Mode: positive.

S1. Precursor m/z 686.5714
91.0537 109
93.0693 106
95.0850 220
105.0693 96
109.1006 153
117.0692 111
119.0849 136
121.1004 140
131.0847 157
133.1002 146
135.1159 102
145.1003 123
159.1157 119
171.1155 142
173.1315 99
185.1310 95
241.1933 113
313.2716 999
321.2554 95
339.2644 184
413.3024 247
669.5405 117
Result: By mass alone: 173.1315 C13H17+, 171.1155 C13H15+, 159.1157 C12H15+, 145.1003 C11H13+, 135.1159 C10H15+, 133.1002 C10H13+, 131.0847 C10H11+, 121.1004 C9H13+, 119.0849 C9H11+, 117.0692 C9H9+, 109.1006 C8H13+, 105.0693 C8H9+, 95.0850 C7H11+, 93.0693 C7H9+, 91.0537 C7H7+. Elutes at 59.4 min.

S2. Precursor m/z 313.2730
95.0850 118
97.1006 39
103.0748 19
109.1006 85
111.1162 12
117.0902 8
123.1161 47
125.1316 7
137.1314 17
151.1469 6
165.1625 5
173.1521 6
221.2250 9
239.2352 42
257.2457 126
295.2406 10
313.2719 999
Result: Likely the lipid MG 16:0 (C19H38O4, [M+H-H2O]+). (p = 0.74). Elutes at 59.4 min.
Peak assignments: 95.0850: C7H11+; 97.1006: C7H13+; 103.0748: C5H11O2+; 109.1006: C8H13+; 111.1162: C8H15+; 117.0902: C6H13O2+; 123.1161: C9H15+; 125.1316: C9H17+; 137.1314: C10H17+; 151.1469: C11H19+; 165.1625: C12H21+; 173.1521: C10H21O2+; 221.2250: C16H29+; 239.2352: C16H31O+; 257.2457: C16H33O2+; 313.2719: C19H37O3+ precursor

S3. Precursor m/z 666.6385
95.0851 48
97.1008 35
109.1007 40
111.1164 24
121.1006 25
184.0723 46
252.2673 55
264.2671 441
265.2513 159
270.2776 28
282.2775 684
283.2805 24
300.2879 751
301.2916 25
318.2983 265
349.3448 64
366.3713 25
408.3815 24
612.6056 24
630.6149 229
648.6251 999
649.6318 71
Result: Tentatively the lipid Cer 42:1;O3 (C42H83NO4, [M+H]+). (p = 0.58). Elutes at 59.4 min.
Peak assignments: 95.0851: C7H11+; 252.2673: C17H34N+; 264.2671: C18H34N+; 265.2513: C18H33O+; 282.2775: C18H36NO+; 300.2879: C18H38NO2+; 318.2983: C18H40NO3+; 349.3448: C24H45O+; 630.6149: C42H80NO2+; 648.6251: C42H82NO3+

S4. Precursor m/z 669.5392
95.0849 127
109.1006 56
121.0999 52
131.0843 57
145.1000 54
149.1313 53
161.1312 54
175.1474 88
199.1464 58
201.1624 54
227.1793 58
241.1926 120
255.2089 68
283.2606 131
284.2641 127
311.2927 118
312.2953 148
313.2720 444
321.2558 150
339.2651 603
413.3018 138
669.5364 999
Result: Ranked ion formulas (unconfirmed): C43H73O5+ (89% of fragment height). Top candidate: [M+H]+ of C43H72O5. Assuming C43H73O5+: peaks explained: 413.3018 C27H41O3+, 339.2651 C24H35O+, 321.2558 C24H33+, 313.2720 C19H37O3+, 311.2927 C20H39O2+, 283.2606 C18H35O2+, 255.2089 C19H27+, 241.1926 C18H25+, 227.1793 C17H23+, 201.1624 C15H21+, 199.1464 C15H19+, 175.1474 C13H19+, 161.1312 C12H17+, 149.1313 C11H17+, 145.1000 C11H13+, 131.0843 C10H11+, 121.0999 C9H13+, 109.1006 C8H13+, 95.0849 C7H11+. Elutes at 59.6 min.

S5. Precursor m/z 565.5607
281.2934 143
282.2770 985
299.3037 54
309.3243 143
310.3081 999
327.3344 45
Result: [M+H]+ of C36H72N2O2; probably N-[2-(hexadecanoylamino)ethyl]octadecanamide, CCCCCCCCCCCCCCCCCC(=O)NCCNC(=O)CCCCCCCCCCCCCCC or a near isomer. (p = 0.73). Elutes at 59.6 min.
Ranked candidates for C36H72N2O2 [M+H]+: N-[2-(hexadecanoylamino)ethyl]octadecanamide, CCCCCCCCCCCCCCCCCC(=O)NCCNC(=O)CCCCCCCCCCCCCCC 0.73; none of these 0.27
Peak assignments: 281.2934: C18H37N2+; 282.2770: C18H36NO+; 299.3037: C18H39N2O+; 309.3243: C20H41N2+; 310.3081: C20H40NO+; 327.3344: C20H43N2O+

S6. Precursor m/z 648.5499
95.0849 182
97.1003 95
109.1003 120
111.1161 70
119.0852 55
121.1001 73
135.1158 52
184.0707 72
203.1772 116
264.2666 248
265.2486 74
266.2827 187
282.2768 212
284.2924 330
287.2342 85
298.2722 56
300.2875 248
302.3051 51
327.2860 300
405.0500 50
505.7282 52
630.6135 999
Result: By mass alone: 135.1158 C10H15+, 121.1001 C9H13+, 119.0852 C9H11+, 111.1161 C8H15+, 109.1003 C8H13+, 97.1003 C7H13+, 95.0849 C7H11+. Elutes at 59.7 min.

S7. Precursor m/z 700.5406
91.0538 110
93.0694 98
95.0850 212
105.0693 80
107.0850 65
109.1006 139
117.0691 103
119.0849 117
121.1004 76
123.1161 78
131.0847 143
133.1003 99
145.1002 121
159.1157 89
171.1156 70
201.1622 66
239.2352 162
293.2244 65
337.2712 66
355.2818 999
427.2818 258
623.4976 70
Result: By mass alone: 171.1156 C13H15+, 159.1157 C12H15+, 145.1002 C11H13+, 133.1003 C10H13+, 131.0847 C10H11+, 123.1161 C9H15+, 121.1004 C9H13+, 119.0849 C9H11+, 117.0691 C9H9+, 109.1006 C8H13+, 107.0850 C8H11+, 105.0693 C8H9+, 95.0850 C7H11+, 93.0694 C7H9+, 91.0538 C7H7+. Elutes at 59.8 min.

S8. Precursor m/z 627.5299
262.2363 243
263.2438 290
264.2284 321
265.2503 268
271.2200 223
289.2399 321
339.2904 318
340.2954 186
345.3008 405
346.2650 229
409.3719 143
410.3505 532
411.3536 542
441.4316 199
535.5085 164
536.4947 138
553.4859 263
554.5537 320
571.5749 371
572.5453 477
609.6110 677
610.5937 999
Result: Composition C41H71O4+; not identified further. A better scan would help confirm this. Some main peaks are unassigned, so the spectrum may be mixed. Elutes at 59.8 min.

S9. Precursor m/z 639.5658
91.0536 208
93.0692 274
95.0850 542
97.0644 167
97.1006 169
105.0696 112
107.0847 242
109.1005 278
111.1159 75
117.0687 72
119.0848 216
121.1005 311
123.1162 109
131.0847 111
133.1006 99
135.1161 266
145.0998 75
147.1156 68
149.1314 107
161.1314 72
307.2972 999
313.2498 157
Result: Best ion formula, uncertain: C43H75O3+. Elutes at 60.0 min.
Peak assignments: 91.0536: C7H7+; 93.0692: C7H9+; 95.0850: C7H11+; 97.0644: C6H9O+; 97.1006: C7H13+; 105.0696: C8H9+; 107.0847: C8H11+; 109.1005: C8H13+; 111.1159: C8H15+; 117.0687: C9H9+; 119.0848: C9H11+; 121.1005: C9H13+; 123.1162: C9H15+; 131.0847: C10H11+; 133.1006: C10H13+; 135.1161: C10H15+; 145.0998: C11H13+; 147.1156: C11H15+; 149.1314: C11H17+; 161.1314: C12H17+; 307.2972: C21H39O+; 313.2498: C22H33O+

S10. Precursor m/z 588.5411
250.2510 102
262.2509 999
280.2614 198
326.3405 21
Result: Best ion formula, uncertain: C35H72NO5+. The selected precursor is its M+2 isotope peak. (p = 0.69). Elutes at 60.2 min.

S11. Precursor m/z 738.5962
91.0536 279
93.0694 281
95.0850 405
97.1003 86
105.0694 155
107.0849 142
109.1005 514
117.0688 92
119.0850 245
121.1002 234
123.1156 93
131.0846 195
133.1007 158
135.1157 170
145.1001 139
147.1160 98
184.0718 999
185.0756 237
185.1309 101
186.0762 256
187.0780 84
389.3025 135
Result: By mass alone: 147.1160 C11H15+, 145.1001 C11H13+, 135.1157 C10H15+, 133.1007 C10H13+, 131.0846 C10H11+, 123.1156 C9H15+, 121.1002 C9H13+, 119.0850 C9H11+, 117.0688 C9H9+, 109.1005 C8H13+, 107.0849 C8H11+, 105.0694 C8H9+, 97.1003 C7H13+, 95.0850 C7H11+, 93.0694 C7H9+, 91.0536 C7H7+. Possible markers: 91.0536 (benzyl or tropylium). Elutes at 60.2 min.

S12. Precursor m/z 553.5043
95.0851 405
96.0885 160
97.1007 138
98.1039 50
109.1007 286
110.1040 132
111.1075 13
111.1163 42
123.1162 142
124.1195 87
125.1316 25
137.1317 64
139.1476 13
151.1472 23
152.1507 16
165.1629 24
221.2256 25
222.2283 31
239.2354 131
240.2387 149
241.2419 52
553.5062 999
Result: Best ion formula, uncertain: C35H67O4+. The selected precursor is its M+2 isotope peak. (p = 0.64). Elutes at 60.2 min.

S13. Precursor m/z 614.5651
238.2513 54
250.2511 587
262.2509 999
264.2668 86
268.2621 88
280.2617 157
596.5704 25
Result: Tentatively the lipid Cer 37:0;O4 (C37H75NO5, [M+H]+). A better scan would help confirm this. (p = 0.66). Elutes at 60.2 min.
Peak assignments: 238.2513: C16H32N+; 250.2511: C17H32N+; 262.2509: C18H32N+; 264.2668: C18H34N+; 268.2621: C17H34NO+; 280.2617: C18H34NO+

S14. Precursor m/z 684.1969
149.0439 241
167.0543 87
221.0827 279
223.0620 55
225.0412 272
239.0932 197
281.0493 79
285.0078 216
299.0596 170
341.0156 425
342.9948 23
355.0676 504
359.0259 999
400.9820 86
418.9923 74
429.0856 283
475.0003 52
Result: Reads as siloxane background ion. (p = 0.95). Elutes at 60.3 min.

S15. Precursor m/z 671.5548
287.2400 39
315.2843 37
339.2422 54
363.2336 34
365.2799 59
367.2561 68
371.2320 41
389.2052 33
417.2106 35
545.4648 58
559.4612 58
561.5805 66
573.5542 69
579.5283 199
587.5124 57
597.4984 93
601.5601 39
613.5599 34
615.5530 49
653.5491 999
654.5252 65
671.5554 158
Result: Best ion formula, uncertain: C43H75O5+. (p = 0.77). Elutes at 60.3 min.
Peak assignments: 365.2799: C26H37O+; 573.5542: C39H73O2+; 579.5283: C37H71O4+; 587.5124: C42H67O+; 653.5491: C43H73O4+; 671.5554: C43H75O5+ precursor

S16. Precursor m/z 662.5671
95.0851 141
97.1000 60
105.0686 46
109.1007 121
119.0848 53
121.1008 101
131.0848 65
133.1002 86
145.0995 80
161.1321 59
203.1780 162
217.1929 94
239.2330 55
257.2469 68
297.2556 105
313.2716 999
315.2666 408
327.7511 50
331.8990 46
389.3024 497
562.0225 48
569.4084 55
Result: Best ion formula, uncertain: C41H76NO5+. Elutes at 60.4 min.
Peak assignments: 95.0851: C7H11+; 97.1000: C7H13+; 105.0686: C8H9+; 109.1007: C8H13+; 119.0848: C9H11+; 121.1008: C9H13+; 131.0848: C10H11+; 133.1002: C10H13+; 145.0995: C11H13+; 161.1321: C12H17+; 203.1780: C15H23+; 217.1929: C16H25+; 257.2469: C16H33O2+; 297.2556: C22H33+; 313.2716: C19H37O3+; 315.2666: C22H35O+; 389.3024: C25H41O3+

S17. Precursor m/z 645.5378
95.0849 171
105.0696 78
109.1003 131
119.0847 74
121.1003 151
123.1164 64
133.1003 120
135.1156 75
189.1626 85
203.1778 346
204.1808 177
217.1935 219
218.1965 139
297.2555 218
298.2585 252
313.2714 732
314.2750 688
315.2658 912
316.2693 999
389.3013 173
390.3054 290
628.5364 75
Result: Composition C41H73O5+; not identified further. (p = 0.97). Elutes at 60.4 min.
Peak assignments: 95.0849: C7H11+; 105.0696: C8H9+; 109.1003: C8H13+; 119.0847: C9H11+; 121.1003: C9H13+; 123.1164: C9H15+; 133.1003: C10H13+; 135.1156: C10H15+; 189.1626: C14H21+; 203.1778: C15H23+; 217.1935: C16H25+; 297.2555: C22H33+; 313.2714: C19H37O3+; 315.2658: C22H35O+; 389.3013: C25H41O3+

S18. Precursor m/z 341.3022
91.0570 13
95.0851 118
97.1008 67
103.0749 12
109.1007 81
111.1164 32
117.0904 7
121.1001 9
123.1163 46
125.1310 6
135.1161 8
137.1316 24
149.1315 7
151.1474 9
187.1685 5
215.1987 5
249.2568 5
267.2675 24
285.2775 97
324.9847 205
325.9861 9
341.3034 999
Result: Composition C21H41O3+; not identified further. Class: Glycerolipids. (p = 1.00). Elutes at 60.5 min.
Peak assignments: 95.0851: C7H11+; 97.1008: C7H13+; 103.0749: C5H11O2+; 109.1007: C8H13+; 111.1164: C8H15+; 121.1001: C9H13+; 123.1163: C9H15+; 135.1161: C10H15+; 137.1316: C10H17+; 151.1474: C11H19+; 267.2675: C18H35O+; 285.2775: C18H37O2+; 341.3034: C21H41O3+ precursor

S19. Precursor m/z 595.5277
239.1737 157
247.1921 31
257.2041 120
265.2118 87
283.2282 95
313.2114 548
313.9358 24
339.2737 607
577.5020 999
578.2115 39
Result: Composition C37H71O5+; not identified further. A better scan would help confirm this. Some main peaks are unassigned, so the spectrum may be mixed. Elutes at 60.5 min.

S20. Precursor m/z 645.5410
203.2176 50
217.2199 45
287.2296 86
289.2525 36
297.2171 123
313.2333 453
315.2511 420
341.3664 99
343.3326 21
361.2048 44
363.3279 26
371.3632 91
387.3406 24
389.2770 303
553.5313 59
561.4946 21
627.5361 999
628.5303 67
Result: Best ion formula, uncertain: C41H73O5+. Elutes at 60.5 min.

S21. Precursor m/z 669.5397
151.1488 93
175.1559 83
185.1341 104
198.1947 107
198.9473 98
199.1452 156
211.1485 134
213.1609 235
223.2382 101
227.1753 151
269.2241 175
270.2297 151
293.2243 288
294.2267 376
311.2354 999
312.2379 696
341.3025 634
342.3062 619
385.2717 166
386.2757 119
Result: Best ion formula, uncertain: C43H73O5+. Elutes at 60.6 min.

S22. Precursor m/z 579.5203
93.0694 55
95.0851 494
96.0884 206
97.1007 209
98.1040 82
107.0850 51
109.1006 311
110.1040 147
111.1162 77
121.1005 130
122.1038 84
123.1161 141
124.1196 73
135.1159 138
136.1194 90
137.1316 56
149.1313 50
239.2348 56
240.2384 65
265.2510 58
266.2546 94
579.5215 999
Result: By mass alone: 149.1313 C11H17+, 137.1316 C10H17+, 135.1159 C10H15+, 123.1161 C9H15+, 121.1005 C9H13+, 111.1162 C8H15+, 109.1006 C8H13+, 107.0850 C8H11+, 97.1007 C7H13+, 95.0851 C7H11+, 93.0694 C7H9+. Elutes at 60.6 min.

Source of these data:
Sample origin: Mus musculus
Material: lung
Method: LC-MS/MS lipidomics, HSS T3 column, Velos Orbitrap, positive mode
Strain: C57BL/6J
Data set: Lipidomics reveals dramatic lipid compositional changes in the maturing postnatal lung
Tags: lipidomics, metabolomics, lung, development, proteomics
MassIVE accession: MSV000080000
